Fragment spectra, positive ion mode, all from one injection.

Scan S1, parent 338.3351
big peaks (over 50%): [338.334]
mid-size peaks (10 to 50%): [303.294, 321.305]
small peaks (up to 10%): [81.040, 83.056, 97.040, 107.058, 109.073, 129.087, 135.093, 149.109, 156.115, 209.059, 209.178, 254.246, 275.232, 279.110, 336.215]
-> Fragments with one fitting formula: 97.040 C4H5N2O+. RT = 9.9 min

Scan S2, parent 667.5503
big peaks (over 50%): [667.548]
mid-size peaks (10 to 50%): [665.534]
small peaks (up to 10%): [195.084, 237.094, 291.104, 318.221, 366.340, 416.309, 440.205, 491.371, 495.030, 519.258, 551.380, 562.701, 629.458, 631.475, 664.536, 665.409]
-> No annotation. RT = 9.9 min

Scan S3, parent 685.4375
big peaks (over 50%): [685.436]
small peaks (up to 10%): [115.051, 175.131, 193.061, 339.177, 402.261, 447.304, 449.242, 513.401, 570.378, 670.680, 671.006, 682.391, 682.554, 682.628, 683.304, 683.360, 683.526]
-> Ion formula probably C42H63NaO4P+. This ion alone may not settle the call. RT = 10.0 min

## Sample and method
Organism: Homo sapiens
Instrument: maXis
Study design: Evaluation of a fecal sampling kit by LC-MS, comparing swab storage solutions of 95% versus 100% ethanol. Kit components (swabs, solutions) and solvents were run as blanks alongside human fecal swab samples.
Material: feces on swab
Treatment: storage in 95% ethanol
Study: 20200205 FecalKit LCMS Evaluation
